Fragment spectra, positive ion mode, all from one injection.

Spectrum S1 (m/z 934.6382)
415.1750 100 = C23H27O7+; 527.3000 95 = C31H43O7+; 471.2370 80 = C27H35O7+; 563.2267 31; 675.3526 22; 619.2901 21; 731.4142 21; 219.1742 17 = C15H23O+; 583.3628 17 = C35H51O7+; 639.4250 12 = C39H59O7+; 581.2380 11 = C32H37O10+; 787.4777 4; 267.1223 4; 149.0595 3
[M+NH4]+ of C56H84O10; best candidate, uncertain: CC(C)(C)c1cc(CCC(=O)OCC(CO)(COC(=O)CCc2cc(C(C)(C)C)c(O)c(C(C)(C)C)c2)COC(=O)CCc2cc(C(C)(C)C)c(O)c(C(C)(C)C)c2)cc(C(C)(C)C)c1O. Estimated probability 0.70. RT = 13.0 min.
Ranked candidates for C56H84O10 [M+NH4]+: CC(C)(C)c1cc(CCC(=O)OCC(CO)(COC(=O)CCc2cc(C(C)(C)C)c(O)c(C(C)(C)C)c2)COC(=O)CCc2cc(C(C)(C)C)c(O)c(C(C)(C)C)c2)cc(C(C)(C)C)c1O: 0.70; none of these: 0.30

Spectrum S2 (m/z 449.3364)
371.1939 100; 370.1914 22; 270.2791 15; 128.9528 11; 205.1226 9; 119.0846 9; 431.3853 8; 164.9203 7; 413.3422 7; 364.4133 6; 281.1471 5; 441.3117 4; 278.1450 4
Ion formula C26H45N2O4+; adduct and structure open. A better scan would help confirm this. RT = 13.2 min

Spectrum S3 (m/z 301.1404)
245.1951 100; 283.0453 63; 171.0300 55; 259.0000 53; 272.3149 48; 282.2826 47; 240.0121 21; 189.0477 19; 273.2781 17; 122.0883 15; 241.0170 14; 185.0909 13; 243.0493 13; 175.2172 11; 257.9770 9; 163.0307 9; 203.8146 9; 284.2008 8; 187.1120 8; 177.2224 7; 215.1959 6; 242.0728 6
Tentative composition C16H22NaO4+. A better scan would help confirm this. RT = 13.3 min

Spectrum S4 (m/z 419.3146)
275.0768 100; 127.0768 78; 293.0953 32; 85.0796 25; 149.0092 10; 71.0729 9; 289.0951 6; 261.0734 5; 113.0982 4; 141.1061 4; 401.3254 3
Tentative composition C26H43O4+. A better scan would help confirm this. Some main peaks are unassigned, so the spectrum may be mixed. RT = 13.3 min

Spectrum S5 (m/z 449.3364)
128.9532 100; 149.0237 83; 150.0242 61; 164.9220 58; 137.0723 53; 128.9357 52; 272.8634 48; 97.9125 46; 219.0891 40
Tentative composition C26H45N2O4+. A better scan would help confirm this. RT = 13.3 min

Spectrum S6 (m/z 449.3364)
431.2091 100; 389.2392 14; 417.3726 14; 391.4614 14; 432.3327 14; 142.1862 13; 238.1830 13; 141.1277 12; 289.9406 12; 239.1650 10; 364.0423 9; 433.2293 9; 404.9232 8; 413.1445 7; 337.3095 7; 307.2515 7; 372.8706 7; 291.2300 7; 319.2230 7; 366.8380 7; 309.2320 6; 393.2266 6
Tentative composition C26H45N2O4+. A better scan would help confirm this. Some main peaks are unassigned, so the spectrum may be mixed. RT = 13.3 min

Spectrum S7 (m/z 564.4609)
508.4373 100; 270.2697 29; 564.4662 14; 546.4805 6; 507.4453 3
Formula candidates: C34H62NO5+ (score 0.49, explains 54%). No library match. RT = 13.4 min

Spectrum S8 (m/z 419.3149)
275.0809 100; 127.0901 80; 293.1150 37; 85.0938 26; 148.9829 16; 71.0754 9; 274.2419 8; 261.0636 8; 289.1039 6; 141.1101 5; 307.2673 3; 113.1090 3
Tentative composition C26H43O4+. A better scan would help confirm this. Some main peaks are unassigned, so the spectrum may be mixed. RT = 13.5 min

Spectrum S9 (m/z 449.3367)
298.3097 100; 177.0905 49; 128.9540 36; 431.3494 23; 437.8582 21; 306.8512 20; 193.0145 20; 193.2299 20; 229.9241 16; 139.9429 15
Tentative composition C26H45N2O4+. RT = 13.5 min

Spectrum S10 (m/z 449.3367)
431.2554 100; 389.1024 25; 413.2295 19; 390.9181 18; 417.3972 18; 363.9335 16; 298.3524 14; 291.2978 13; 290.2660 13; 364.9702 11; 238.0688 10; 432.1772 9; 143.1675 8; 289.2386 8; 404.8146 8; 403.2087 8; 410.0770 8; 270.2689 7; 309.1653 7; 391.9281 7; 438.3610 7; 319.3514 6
Tentative composition C26H45N2O4+. A better scan would help confirm this. Some main peaks are unassigned, so the spectrum may be mixed. RT = 13.5 min

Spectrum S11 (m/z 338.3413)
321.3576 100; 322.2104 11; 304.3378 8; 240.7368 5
Ion formula C22H44NO+; adduct and structure open. A better scan would help confirm this. Some main peaks are unassigned, so the spectrum may be mixed. RT = 13.7 min

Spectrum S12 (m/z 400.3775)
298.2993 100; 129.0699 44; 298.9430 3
Ion formula C24H50NO3+; adduct and structure open. A better scan would help confirm this. Some main peaks are unassigned, so the spectrum may be mixed. RT = 13.8 min

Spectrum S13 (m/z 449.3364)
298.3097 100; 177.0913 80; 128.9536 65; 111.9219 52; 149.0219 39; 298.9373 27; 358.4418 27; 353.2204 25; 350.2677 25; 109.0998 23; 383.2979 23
Tentative composition C26H45N2O4+. RT = 13.8 min

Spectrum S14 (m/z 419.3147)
149.0232 100 = C8H5O3+
Tentatively Octyl decyl phthalate, CCCCCCCCCCOC(=O)c1ccccc1C(=O)OCCCCCCCC or a related isomer (C26H42O4, [M+H]+). Estimated probability 0.51. RT = 13.9 min.
Ranked candidates for C26H42O4 [M+H]+: Diisononyl phthalate, CC(C)CCCCCCOC(=O)c1ccccc1C(=O)OCCCCCCC(C)C: 0.30; CCCCC(C)COC(=O)c1ccccc1C(=O)OCCC(C)CC(C)CCCC: 0.07; Dinonyl phthalate, CCCCCCCCCOC(=O)c1ccccc1C(=O)OCCCCCCCCC: 0.06; Octyl decyl phthalate, CCCCCCCCCCOC(=O)c1ccccc1C(=O)OCCCCCCCC: 0.05; 2-O-butan-2-yl 1-O-tetradecyl benzene-1,2-dicarboxylate, CCCCCCCCCCCCCCOC(=O)c1ccccc1C(=O)OC(C)CC: 0.04; none of these: 0.48

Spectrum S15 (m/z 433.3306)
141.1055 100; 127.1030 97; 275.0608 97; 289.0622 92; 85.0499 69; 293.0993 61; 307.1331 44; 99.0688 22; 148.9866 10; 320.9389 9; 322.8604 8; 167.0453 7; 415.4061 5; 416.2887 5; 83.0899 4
Tentative composition C27H45O4+. A better scan would help confirm this. Some main peaks are unassigned, so the spectrum may be mixed. RT = 14.0 min

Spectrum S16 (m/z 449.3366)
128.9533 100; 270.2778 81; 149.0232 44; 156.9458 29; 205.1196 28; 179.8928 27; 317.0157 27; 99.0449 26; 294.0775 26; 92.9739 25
Tentative composition C26H45N2O4+. A better scan would help confirm this. RT = 14.0 min

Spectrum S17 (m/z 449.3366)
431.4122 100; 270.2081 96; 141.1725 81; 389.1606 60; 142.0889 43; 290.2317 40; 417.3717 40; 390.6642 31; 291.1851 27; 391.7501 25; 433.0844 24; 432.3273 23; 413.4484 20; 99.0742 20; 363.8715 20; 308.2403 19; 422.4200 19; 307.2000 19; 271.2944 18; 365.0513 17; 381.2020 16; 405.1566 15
Tentative composition C26H45N2O4+. A better scan would help confirm this. Some main peaks are unassigned, so the spectrum may be mixed. RT = 14.0 min

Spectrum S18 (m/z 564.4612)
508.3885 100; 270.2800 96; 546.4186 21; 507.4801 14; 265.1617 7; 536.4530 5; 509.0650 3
Formula candidates: C34H62NO5+ (score 0.15, explains 28%). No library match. RT = 14.1 min

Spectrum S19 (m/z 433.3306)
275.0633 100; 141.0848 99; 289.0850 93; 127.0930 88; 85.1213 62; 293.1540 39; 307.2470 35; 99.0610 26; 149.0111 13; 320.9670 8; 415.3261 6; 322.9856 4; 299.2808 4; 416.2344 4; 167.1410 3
Tentative composition C27H45O4+. A better scan would help confirm this. Some main peaks are unassigned, so the spectrum may be mixed. RT = 14.1 min

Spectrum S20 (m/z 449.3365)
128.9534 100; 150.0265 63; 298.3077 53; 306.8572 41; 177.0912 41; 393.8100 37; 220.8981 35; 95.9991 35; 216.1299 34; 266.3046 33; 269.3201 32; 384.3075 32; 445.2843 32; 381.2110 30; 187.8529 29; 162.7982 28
Tentative composition C26H45N2O4+. A better scan would help confirm this. RT = 14.2 min

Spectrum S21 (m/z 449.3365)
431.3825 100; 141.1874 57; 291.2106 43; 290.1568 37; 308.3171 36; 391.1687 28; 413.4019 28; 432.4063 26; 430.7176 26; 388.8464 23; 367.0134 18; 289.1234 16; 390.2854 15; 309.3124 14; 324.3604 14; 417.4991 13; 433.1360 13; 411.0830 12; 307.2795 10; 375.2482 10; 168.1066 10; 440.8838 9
Tentative composition C26H45N2O4+. A better scan would help confirm this. Some main peaks are unassigned, so the spectrum may be mixed. RT = 14.2 min

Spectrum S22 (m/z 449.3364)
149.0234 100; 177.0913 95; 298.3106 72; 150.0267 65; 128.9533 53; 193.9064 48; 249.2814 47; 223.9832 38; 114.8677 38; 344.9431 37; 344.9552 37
Tentative composition C26H45N2O4+. RT = 14.4 min

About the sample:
Organism or sample type: Homo sapiens
Extract: modified Folch chloroform/methanol
Method: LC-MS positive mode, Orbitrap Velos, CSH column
Material: plasma
Title: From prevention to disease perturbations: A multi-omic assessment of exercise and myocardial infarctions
